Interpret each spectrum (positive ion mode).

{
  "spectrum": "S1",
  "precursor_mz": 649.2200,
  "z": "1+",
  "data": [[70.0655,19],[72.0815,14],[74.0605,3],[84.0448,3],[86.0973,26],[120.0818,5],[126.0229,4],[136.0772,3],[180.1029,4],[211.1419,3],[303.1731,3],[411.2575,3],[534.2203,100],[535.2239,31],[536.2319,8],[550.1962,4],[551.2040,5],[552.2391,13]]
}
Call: Small ions: 120.0818 C8H10N+, 86.0973 C5H12N+, 72.0815 C4H10N+, 70.0655 C4H8N+. It comes off at 3.3 min.

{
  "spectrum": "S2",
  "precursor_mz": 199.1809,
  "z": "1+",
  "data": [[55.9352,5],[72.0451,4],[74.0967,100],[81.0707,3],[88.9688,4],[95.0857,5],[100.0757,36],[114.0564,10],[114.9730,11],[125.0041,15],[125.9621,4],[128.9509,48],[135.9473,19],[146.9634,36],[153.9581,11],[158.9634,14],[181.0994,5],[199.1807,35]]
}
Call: Composition C11H23N2O+; not identified further. This scan alone may not settle the call. It comes off at 3.4 min.

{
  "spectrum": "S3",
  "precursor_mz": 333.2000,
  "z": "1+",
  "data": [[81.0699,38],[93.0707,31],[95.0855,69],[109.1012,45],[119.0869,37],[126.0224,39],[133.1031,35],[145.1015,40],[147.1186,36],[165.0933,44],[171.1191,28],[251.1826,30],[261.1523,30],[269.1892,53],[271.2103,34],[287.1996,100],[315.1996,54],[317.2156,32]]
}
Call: Small ions: 145.1015 C11H13+, 109.1012 C8H13+, 95.0855 C7H11+, 93.0707 C7H9+, 81.0699 C6H9+. It comes off at 3.7 min.

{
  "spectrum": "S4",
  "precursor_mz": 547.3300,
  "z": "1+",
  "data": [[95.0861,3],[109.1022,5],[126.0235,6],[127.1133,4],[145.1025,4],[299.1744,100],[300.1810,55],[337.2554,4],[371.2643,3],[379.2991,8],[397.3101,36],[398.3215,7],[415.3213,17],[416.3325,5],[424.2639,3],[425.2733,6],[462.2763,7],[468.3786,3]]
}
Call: Ion C32H43N4O4+, likely [M+H]+ of C32H42N4O4; structure open. This scan alone may not settle the call. Estimated probability 0.72. It comes off at 3.8 min.
Peak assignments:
m/z 109.1022 C8H13+
m/z 299.1744 C18H23N2O2+
m/z 300.1810 C13H24N4O4+•
m/z 379.2991 C27H39O+
m/z 416.3325 C30H42N+
m/z 462.2763 C28H36N3O3+ (loss of C4H7NO)

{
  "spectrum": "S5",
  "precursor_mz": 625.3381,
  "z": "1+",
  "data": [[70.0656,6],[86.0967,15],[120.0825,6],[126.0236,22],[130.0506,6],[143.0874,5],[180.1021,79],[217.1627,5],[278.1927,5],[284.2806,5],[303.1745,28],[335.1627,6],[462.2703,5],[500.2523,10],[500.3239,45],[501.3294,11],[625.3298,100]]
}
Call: Small ions: 130.0506 C5H8NO3+, 86.0967 C5H12N+, 70.0656 C4H8N+. It comes off at 3.8 min.

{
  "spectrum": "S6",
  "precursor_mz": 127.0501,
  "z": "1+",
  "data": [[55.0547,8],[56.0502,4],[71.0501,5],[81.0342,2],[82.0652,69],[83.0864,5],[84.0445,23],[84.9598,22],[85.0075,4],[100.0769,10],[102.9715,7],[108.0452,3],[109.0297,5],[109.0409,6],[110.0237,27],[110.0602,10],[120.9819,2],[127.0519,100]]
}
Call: Mass differences fit NH3 to 110.0237, HNCO to 84.0445. Small ions: 110.0237 C5H4NO2+, 84.0445 C4H6NO+, 71.0501 C4H7O+, 56.0502 C3H6N+, 55.0547 C4H7+. It comes off at 4.1 min.

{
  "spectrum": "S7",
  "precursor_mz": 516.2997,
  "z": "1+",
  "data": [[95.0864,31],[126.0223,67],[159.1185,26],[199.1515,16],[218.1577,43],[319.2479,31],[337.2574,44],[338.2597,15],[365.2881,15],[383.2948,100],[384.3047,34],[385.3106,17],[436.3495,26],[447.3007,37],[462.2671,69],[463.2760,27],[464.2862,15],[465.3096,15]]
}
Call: Composition C26H46NO7S+; not identified further. Likely class: Steroids and steroid derivatives. Estimated probability 0.99. It comes off at 4.3 min.
Peak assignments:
m/z 95.0864 C7H11+
m/z 126.0223 C2H8NO3S+
m/z 199.1515 C12H23S+
m/z 218.1577 C11H24NOS+
m/z 462.2671 C26H40NO4S+ (loss of 3 H2O)
m/z 463.2760 C26H41NO4S+•
m/z 465.3096 C26H43NO6+•

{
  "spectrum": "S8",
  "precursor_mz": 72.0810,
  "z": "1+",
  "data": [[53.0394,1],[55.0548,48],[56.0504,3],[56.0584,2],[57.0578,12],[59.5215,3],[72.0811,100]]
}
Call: Composition C4H10N+; not identified further. May be an in-source fragment. Estimated probability 1.00. It comes off at 4.3 min.
Peak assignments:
m/z 55.0548 C4H7+ (loss of NH3)
m/z 56.0504 C3H6N+ (loss of CH4)
m/z 72.0811 C4H10N+ (precursor)

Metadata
Sample origin: Mus musculus
Instrument: Q Exactive
Preparation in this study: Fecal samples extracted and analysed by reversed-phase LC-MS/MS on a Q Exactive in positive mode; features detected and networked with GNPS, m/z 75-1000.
Material: feces
Health: obstructive sleep apnea model
Medium: high-fat diet
Genotype: Ldlr knockout
Method: RPLC positive mode Q Exactive
Time: age 11 weeks
Treatment: intermittent hypoxia and hypercapnia
Dataset: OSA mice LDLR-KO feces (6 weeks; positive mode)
